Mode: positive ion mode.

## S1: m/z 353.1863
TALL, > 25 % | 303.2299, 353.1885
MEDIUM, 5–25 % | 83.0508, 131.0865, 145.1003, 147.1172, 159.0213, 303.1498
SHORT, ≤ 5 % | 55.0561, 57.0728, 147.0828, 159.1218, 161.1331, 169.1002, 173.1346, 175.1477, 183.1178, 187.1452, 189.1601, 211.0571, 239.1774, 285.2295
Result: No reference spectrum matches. Formula: undetermined. Small ions: 161.1331 C12H17+, 147.1172 C11H15+, 131.0865 C10H11+. Observed at 2.0 min.

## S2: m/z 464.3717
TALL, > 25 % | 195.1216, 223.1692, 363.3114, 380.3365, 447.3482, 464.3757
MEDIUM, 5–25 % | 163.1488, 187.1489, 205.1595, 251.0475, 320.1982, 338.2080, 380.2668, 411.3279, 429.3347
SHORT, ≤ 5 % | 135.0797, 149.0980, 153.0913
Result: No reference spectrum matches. Formula: undetermined. Precursor loses H2O + NH3 to 429.3347. Small ions: 163.1488 C12H19+. Observed at 1.8 min.

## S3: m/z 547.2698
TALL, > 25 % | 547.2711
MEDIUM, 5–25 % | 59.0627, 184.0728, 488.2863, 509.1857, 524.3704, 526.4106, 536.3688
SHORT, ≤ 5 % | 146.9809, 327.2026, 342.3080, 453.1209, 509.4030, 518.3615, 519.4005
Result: Tentative composition C25H45N2O7P2+. This ion alone may not settle the call. Observed at 2.1 min.

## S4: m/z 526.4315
TALL, > 25 % | 327.2016 [C14H31O8+ loss of C13H29N], 526.4317 [precursor]
MEDIUM, 5–25 % | 133.0856, 177.1113, 445.2700, 482.3612, 504.3449, 509.4046 [C27H57O8+ loss of NH3]
SHORT, ≤ 5 % | 89.0605, 283.1744 [C12H27O7+], 502.3262
Result: Likely formula C27H56O8 ([M+NH4]+, ion C27H60NO8+). Class: Organooxygen compounds. Confidence 0.88. Observed at 1.9 min.

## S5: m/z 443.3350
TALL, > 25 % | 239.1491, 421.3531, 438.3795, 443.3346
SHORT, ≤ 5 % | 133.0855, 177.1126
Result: Composition C23H48NaO6+; not identified further. This ion alone may not settle the call. Observed at 2.1 min.

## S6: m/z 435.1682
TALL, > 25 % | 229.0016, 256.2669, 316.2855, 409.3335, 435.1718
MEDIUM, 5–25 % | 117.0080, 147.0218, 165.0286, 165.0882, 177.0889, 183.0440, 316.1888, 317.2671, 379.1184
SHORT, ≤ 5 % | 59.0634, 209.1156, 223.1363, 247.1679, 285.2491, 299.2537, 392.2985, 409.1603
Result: Tentative composition C24H29NaO4P+. May be an in-source fragment. Much of the strong signal is not assigned to this ion. Observed at 2.0 min.

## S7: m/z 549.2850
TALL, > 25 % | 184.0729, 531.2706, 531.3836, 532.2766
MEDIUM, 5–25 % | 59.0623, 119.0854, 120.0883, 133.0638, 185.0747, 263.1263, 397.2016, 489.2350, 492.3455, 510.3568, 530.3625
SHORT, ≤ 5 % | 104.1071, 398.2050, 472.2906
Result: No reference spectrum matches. Formula: undetermined. Precursor loses H2O to 531.2706. Small ions: 119.0854 C9H11+. Observed at 2.0 min.

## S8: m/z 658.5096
TALL, > 25 % | 658.5118 [precursor]
MEDIUM, 5–25 % | 133.0859 [C6H13O3+], 415.2545 [C18H39O10+], 459.2821 [C20H43O11+ loss of C13H29N], 614.4860
SHORT, ≤ 5 % | 89.0604 [C4H9O2+], 177.1121 [C8H17O4+], 221.1384 [C10H21O5+], 371.2289 [C16H35O9+], 641.4855 [C33H69O11+ loss of NH3]
Result: Likely formula C33H68O11 ([M+NH4]+, ion C33H72NO11+). This scan alone may not settle the call. Confidence 0.85. Observed at 1.9 min.
Structure candidates for C33H68O11 [M+NH4]+, most likely first: CCCCCCCCCCCC(C)OCCOCCOCCOCCOCCOCCOCCOCCOCCOCCO: 0.11; C13-Alcohol-10-ethoxylate, CCCCCCCCCCCCCOCCOCCOCCOCCOCCOCCOCCOCCOCCOCCO: 0.06; none of these: 0.83

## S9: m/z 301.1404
TALL, > 25 % | 301.1427 [precursor]
MEDIUM, 5–25 % | 149.0231 [C8H5O3+ loss of C8H17NaO], 298.2747
SHORT, ≤ 5 % | 205.0849 [C12H13O3+ loss of C4H9NaO], 279.1554
Result: Likely formula C16H22O4 ([M+Na]+, ion C16H22NaO4+). Class: Benzene and substituted derivatives. This ion alone may not settle the call. Confidence 0.86. Observed at 1.9 min.

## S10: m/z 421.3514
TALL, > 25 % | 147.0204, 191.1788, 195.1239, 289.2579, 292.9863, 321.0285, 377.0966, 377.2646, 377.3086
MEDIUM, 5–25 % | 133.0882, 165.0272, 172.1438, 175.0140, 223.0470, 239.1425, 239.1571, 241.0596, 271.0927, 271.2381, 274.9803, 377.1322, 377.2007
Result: Tentative composition C23H49O6+. This scan alone may not settle the call. Much of the strong signal is not assigned to this ion. Observed at 2.1 min.

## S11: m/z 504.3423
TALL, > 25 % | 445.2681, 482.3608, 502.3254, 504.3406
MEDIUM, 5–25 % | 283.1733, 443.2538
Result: Tentative composition C24H52NNaO6P+. Observed at 1.9 min.

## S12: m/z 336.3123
TALL, > 25 % | 151.0951 [C6H15O4+ loss of C12H27N], 319.2823 [C18H39O4+ loss of NH3]
MEDIUM, 5–25 % | 89.0605, 133.0840, 322.2750, 336.3107 [precursor]
SHORT, ≤ 5 % | 169.1565, 322.2245
Result: Tentatively Triethylene Glycol Monododecyl Ether, CCCCCCCCCCCCOCCOCCOCCO or a related isomer (C18H38O4, [M+NH4]+). This scan alone may not settle the call. Confidence 0.58. Observed at 1.9 min.
Structure candidates for C18H38O4 [M+NH4]+, most likely first: Triethylene Glycol Monododecyl Ether, CCCCCCCCCCCCOCCOCCOCCO: 0.58; 2-[2-[2-(10-methylundecoxy)ethoxy]ethoxy]ethanol, CC(C)CCCCCCCCCOCCOCCOCCO: 0.04; 2-[2-[2-(3-methylundecoxy)ethoxy]ethoxy]ethanol, CCCCCCCCC(C)CCOCCOCCOCCO: 0.03; 2-[2-[2-(9-methylundecoxy)ethoxy]ethoxy]ethanol, CCC(C)CCCCCCCCOCCOCCOCCO: 0.03; none of these: 0.32

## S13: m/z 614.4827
TALL, > 25 % | 415.2556 [C18H39O10+ loss of C13H29N], 614.4852 [precursor]
MEDIUM, 5–25 % | 133.0859 [C6H13O3+], 523.3607
SHORT, ≤ 5 % | 89.0606 [C4H9O2+], 177.1120 [C8H17O4+], 184.0732 [C9H12O4+•], 221.1386 [C10H21O5+], 371.2286 [C16H35O9+], 505.3499, 597.4576 [C31H65O10+ loss of NH3]
Result: Likely formula C31H64O10 ([M+NH4]+, ion C31H68NO10+). Confidence 0.81. Observed at 1.9 min.
Structure candidates for C31H64O10 [M+NH4]+, most likely first: CCCCCCCCCCCCCOCCOCCOCCOCCOCCOCCOCCOCCOCCO: 0.05; CCCCCCCC(CCCCC)OCCOCCOCCOCCOCCOCCOCCOCCOCCO: 0.05; CCCCCCCCCCCC(C)OCCOCCOCCOCCOCCOCCOCCOCCOCCO (in silico): 0.03; none of these: 0.87

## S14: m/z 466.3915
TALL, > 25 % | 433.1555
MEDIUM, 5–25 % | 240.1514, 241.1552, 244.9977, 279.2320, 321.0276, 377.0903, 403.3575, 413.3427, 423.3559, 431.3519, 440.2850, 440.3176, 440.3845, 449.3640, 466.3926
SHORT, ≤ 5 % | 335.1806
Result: Likely formula C28H48O4 ([M+NH4]+, ion C28H52NO4+). Much of the strong signal is not assigned to this ion. Observed at 2.1 min.

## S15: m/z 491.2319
TALL, > 25 % | 151.0960 [C6H15O4+], 229.0009 [C5H11O6P2+], 319.2833, 435.1682 [C19H33O7P2+ loss of C4H8]
MEDIUM, 5–25 % | 165.0295, 183.0409, 211.1298, 336.1303, 336.3094, 379.1094, 491.2341 [precursor]
SHORT, ≤ 5 % | 147.0204 [C5H8O3P+]
Result: Tentative composition C23H41O7P2+. Confidence 0.59. Observed at 1.9 min.

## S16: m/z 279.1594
TALL, > 25 % | 149.0227 [C8H5O3+ loss of C8H18O]
MEDIUM, 5–25 % | 121.0286 [C7H5O2+ loss of C9H18O2], 205.0858 [C12H13O3+ loss of C4H10O], 279.1592 [precursor]
Result: Tentatively Dibutyl phthalate, CCCCOC(=O)c1ccccc1C(=O)OCCCC or a related isomer (C16H22O4, [M+H]+). Class: Benzene and substituted derivatives. Confidence 0.52. Observed at 1.9 min.
Structure candidates for C16H22O4 [M+H]+, most likely first: Octyl hydrogen phthalate, CCCCCCCCOC(=O)c1ccccc1C(=O)O: 0.30; Dibutyl phthalate, CCCCOC(=O)c1ccccc1C(=O)OCCCC: 0.12; Diisobutyl phthalate, CC(C)COC(=O)c1ccccc1C(=O)OCC(C)C: 0.05; Butyl isobutyl phthalate, CCCCOC(=O)c1ccccc1C(=O)OCC(C)C: 0.03; none of these: 0.50

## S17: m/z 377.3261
TALL, > 25 % | 191.1802 [C14H23+ loss of C7H22O5]
MEDIUM, 5–25 % | 133.0872, 135.1182, 147.0193, 149.1291, 165.0306, 195.1228 [C8H19O5+ loss of C13H26], 241.0610, 274.9671, 289.2553, 321.0268, 321.0410
SHORT, ≤ 5 % | 121.1013 [C9H13+], 175.0121, 297.0792
Result: Likely formula C21H44O5 ([M+H]+, ion C21H45O5+). This scan alone may not settle the call. Confidence 0.82. Observed at 2.1 min.
Structure candidates for C21H44O5 [M+H]+, most likely first: 2-[2-[2-(2-tridecoxyethoxy)ethoxy]ethoxy]ethanol, CCCCCCCCCCCCCOCCOCCOCCOCCO: 0.36; 2-[2-[2-[2-(11-methyldodecoxy)ethoxy]ethoxy]ethoxy]ethanol, CC(C)CCCCCCCCCCOCCOCCOCCOCCO: 0.05; none of these: 0.59

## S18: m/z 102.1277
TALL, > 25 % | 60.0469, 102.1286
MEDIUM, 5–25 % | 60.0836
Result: Tentative composition C6H16N+. Much of the strong signal is not assigned to this ion. Observed at 2.1 min.

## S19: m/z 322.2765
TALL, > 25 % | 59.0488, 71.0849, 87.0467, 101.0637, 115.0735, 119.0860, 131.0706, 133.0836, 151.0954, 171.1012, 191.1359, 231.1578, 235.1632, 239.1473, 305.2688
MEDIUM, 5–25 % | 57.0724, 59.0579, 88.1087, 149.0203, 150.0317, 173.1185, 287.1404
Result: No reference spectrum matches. Formula: undetermined. Small ions: 119.0860 C9H11+, 71.0849 C5H11+, 59.0488 C3H7O+. Observed at 1.9 min.

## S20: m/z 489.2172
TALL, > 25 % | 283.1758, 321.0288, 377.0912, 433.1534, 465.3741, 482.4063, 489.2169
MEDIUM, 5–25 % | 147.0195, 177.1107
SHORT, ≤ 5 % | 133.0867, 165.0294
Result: Tentative composition C23H39O7P2+. This ion alone may not settle the call. Observed at 2.1 min.

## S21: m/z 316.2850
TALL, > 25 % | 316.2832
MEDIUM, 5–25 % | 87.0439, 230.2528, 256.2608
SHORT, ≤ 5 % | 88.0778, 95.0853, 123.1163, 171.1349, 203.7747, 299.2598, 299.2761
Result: Tentative composition C18H38NO3+. This scan alone may not settle the call. Observed at 2.0 min.

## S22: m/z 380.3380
TALL, > 25 % | 195.1224 [C8H19O5+ loss of C12H27N], 363.3114 [C20H43O5+ loss of NH3], 380.3368 [precursor]
MEDIUM, 5–25 % | 89.0596, 102.1273, 133.0856, 151.0965 [C6H15O4+], 177.1106, 251.0471, 338.2083
Result: Likely 3,6,9,12-Tetraoxatetracosan-1-ol, CCCCCCCCCCCCOCCOCCOCCOCCO or a close isomer (C20H42O5, [M+NH4]+). Confidence 0.79. Observed at 1.8 min.
Structure candidates for C20H42O5 [M+NH4]+, most likely first: 3,6,9,12-Tetraoxatetracosan-1-ol, CCCCCCCCCCCCOCCOCCOCCOCCO: 0.79; 2-[2-[2-[2-(3-methylundecoxy)ethoxy]ethoxy]ethoxy]ethanol, CCCCCCCCC(C)CCOCCOCCOCCOCCO: 0.04; none of these: 0.17

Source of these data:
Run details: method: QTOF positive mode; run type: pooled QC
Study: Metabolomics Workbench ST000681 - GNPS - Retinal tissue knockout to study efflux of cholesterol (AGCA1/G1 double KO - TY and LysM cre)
